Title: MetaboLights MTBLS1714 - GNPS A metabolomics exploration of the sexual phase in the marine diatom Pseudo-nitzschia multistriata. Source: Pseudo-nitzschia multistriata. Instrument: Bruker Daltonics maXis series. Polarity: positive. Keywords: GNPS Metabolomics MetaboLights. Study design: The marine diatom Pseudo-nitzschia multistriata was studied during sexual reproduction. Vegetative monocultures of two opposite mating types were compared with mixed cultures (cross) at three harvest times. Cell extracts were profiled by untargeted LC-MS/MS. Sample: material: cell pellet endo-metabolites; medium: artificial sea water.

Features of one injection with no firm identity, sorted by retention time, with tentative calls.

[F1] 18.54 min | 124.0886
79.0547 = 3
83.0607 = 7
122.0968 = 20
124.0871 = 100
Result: Best ion formula, uncertain: C6H10N3+.

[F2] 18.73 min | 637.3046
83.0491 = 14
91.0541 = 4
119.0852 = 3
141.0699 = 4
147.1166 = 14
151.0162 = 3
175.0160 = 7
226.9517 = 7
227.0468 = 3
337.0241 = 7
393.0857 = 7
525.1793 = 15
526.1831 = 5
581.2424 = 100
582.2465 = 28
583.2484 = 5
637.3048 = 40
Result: Best ion formula, uncertain: C33H51O8P2+.
Peak formulas, by exact mass: 637.3048 C33H51O8P2+ precursor | 581.2424 C29H43O8P2+ loss of C4H8 | 525.1793 C25H35O8P2+ loss of C8H16 | 393.0857 C15H23O8P2+ | 337.0241 C11H15O8P2+ | 226.9517 C4H5O7P2+ | 175.0160 C6H8O4P+ | 147.1166 C11H15+ | 91.0541 C7H7+ | 83.0491 C5H7O+
Possible structures for C33H50O8P2 [M+H]+ (probability): 0.48 CC(C)(C)c1ccc(OP2(=O)OCC3(CO2)COP(=O)(Oc2ccc(C(C)(C)C)cc2C(C)(C)C)OC3)c(C(C)(C)C)c1 | 0.52 something else

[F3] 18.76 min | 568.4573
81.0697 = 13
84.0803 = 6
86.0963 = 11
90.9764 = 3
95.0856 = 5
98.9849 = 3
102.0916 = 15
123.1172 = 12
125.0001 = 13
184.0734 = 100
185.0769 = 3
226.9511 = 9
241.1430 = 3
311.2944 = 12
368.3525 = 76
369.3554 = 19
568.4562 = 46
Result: Small ions: 123.1172 C9H15+, 102.0916 C5H12NO+, 86.0963 C5H12N+, 84.0803 C5H10N+, 81.0697 C6H9+.

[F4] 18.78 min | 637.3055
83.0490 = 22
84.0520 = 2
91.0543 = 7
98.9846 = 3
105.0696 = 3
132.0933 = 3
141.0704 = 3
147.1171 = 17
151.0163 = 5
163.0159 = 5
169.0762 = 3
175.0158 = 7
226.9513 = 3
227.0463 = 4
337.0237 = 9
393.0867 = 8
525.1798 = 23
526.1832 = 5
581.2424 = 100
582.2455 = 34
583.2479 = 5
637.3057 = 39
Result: Best ion formula, uncertain: C33H51O8P2+.
Peak formulas, by exact mass: 637.3057 C33H51O8P2+ precursor | 581.2424 C29H43O8P2+ loss of C4H8 | 525.1798 C25H35O8P2+ loss of C8H16 | 393.0867 C15H23O8P2+ | 337.0237 C11H15O8P2+ | 175.0158 C6H8O4P+ | 163.0159 C5H8O4P+ | 151.0163 C4H8O4P+ | 147.1171 C11H15+ | 91.0543 C7H7+ | 83.0490 C5H7O+
Possible structures for C33H50O8P2 [M+H]+ (probability): 0.48 CC(C)(C)c1ccc(OP2(=O)OCC3(CO2)COP(=O)(Oc2ccc(C(C)(C)C)cc2C(C)(C)C)OC3)c(C(C)(C)C)c1 | 0.52 something else

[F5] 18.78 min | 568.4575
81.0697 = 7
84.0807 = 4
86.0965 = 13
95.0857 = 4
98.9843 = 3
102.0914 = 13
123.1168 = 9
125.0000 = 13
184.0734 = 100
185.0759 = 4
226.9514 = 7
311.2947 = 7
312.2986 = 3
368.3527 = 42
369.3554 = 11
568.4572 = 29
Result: Small ions: 123.1168 C9H15+, 102.0914 C5H12NO+, 86.0965 C5H12N+, 81.0697 C6H9+.

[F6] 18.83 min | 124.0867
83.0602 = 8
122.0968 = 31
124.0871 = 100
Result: Best ion formula, uncertain: C6H10N3+.

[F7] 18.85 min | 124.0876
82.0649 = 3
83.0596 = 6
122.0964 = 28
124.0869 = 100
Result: Best ion formula, uncertain: C6H10N3+.

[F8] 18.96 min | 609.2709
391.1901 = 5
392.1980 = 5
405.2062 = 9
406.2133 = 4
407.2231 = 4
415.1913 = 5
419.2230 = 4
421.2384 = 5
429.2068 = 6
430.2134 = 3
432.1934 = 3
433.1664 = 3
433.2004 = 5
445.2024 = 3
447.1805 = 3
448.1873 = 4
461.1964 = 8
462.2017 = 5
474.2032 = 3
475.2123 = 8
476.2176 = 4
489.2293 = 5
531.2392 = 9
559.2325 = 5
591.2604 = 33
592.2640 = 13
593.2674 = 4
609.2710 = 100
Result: Best ion formula, uncertain: C35H37N4O6+. Likely class: Tetrapyrroles and derivatives.
Peak formulas, by exact mass: 609.2710 C35H37N4O6+ precursor | 591.2604 C35H35N4O5+ loss of H2O | 531.2392 C33H31N4O3+ loss of C2H6O3 | 476.2176 C27H30N3O5+ loss of C8H7NO | 474.2032 C27H28N3O5+ loss of C8H9NO | 462.2017 C26H28N3O5+ loss of C9H9NO | 448.1873 C25H26N3O5+ loss of C10H11NO | 447.1805 C27H27O6+ loss of C8H10N4 | 430.2134 C26H28N3O3+ loss of C9H9NO3 | 406.2133 C24H28N3O3+ | 405.2062 C26H29O4+ | 392.1980 C23H26N3O3+ | 391.1901 C25H27O4+

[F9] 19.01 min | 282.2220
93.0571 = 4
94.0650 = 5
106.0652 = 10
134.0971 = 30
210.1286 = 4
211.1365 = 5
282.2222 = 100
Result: [M+H]+ of C20H27N; best candidate, uncertain: N-phenyl-4-(2,4,4-trimethylpentan-2-yl)aniline, CC(C)(C)CC(C)(C)c1ccc(Nc2ccccc2)cc1. Likely class: Benzene and substituted derivatives.
Peak formulas, by exact mass: 282.2222 C20H28N+ precursor | 211.1365 C15H17N+• | 210.1286 C15H16N+ loss of C5H12 | 134.0971 C9H12N+ loss of C11H16 | 106.0652 C7H8N+ loss of C13H20 | 94.0650 C6H8N+ loss of C14H20 | 93.0571 C6H7N+•
Possible structures for C20H27N [M+H]+ (probability): 0.55 N-phenyl-4-(2,4,4-trimethylpentan-2-yl)aniline, CC(C)(C)CC(C)(C)c1ccc(Nc2ccccc2)cc1 | 0.10 DBDPA, CC(C)(C)c1ccc(Nc2ccc(C(C)(C)C)cc2)cc1 | 0.06 4-(2-methylheptan-2-yl)-N-phenylaniline, CCCCCC(C)(C)c1ccc(Nc2ccccc2)cc1 | 0.29 something else

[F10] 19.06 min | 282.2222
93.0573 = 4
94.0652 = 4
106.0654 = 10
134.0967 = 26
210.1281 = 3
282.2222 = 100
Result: Tentatively DBDPA, CC(C)(C)c1ccc(Nc2ccc(C(C)(C)C)cc2)cc1 or a related isomer (C20H27N, [M+H]+).
Peak formulas, by exact mass: 282.2222 C20H28N+ precursor | 210.1281 C15H16N+ loss of C5H12 | 134.0967 C9H12N+ loss of C11H16 | 106.0654 C7H8N+ loss of C13H20 | 94.0652 C6H8N+ loss of C14H20 | 93.0573 C6H7N+•
Possible structures for C20H27N [M+H]+ (probability): 0.33 DBDPA, CC(C)(C)c1ccc(Nc2ccc(C(C)(C)C)cc2)cc1 | 0.13 N-phenyl-4-(2,4,4-trimethylpentan-2-yl)aniline, CC(C)(C)CC(C)(C)c1ccc(Nc2ccccc2)cc1 | 0.04 CC(C)(C)c1ccc(CC(C)(C)c2ccc(N)cc2)cc1 (in silico) | 0.50 something else

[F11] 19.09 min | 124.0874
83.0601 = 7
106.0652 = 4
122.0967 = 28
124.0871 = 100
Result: Best ion formula, uncertain: C6H10N3+. This scan alone may not settle the call.

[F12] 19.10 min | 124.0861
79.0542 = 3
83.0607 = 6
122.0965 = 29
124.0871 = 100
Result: C6H10N3+; most likely C6H9N3 as [M+H]+. No structure assigned.

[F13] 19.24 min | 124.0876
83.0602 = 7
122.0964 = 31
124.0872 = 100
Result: Best ion formula, uncertain: C6H10N3+.

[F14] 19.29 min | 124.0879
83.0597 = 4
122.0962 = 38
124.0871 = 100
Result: Best ion formula, uncertain: C6H10N3+.

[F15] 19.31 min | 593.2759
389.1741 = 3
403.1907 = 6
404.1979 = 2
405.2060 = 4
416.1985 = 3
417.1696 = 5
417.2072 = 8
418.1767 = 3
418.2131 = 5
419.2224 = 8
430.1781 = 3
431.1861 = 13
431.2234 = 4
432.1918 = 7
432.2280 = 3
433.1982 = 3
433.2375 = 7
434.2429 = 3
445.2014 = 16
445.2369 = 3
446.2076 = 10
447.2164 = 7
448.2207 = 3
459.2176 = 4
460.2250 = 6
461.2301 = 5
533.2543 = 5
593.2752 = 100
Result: C35H37N4O5+; most likely C35H36N4O5 as [M+H]+. No structure assigned. Likely class: Tetrapyrroles and derivatives.
Peak formulas, by exact mass: 593.2752 C35H37N4O5+ precursor | 533.2543 C33H33N4O3+ loss of C2H4O2 | 461.2301 C27H31N3O4+• | 447.2164 C28H31O5+ loss of C7H6N4 | 446.2076 C26H28N3O4+ loss of C9H9NO | 445.2369 C29H33O4+ loss of C6H4N4O | 433.2375 C28H33O4+ loss of C7H4N4O | 432.2280 C26H30N3O3+ loss of C9H7NO2 | 432.1918 C25H26N3O4+ loss of C10H11NO | 431.2234 C29H27N4+ loss of C6H10O5 | 418.2131 C25H28N3O3+ loss of C10H9NO2 | 418.1767 C24H24N3O4+ loss of C11H13NO | 417.1696 C26H25O5+ loss of C9H12N4 | 405.2060 C26H29O4+ loss of C9H8N4O | 404.1979 C24H26N3O3+ loss of C11H11NO2 | 403.1907 C26H27O4+ loss of C9H10N4O
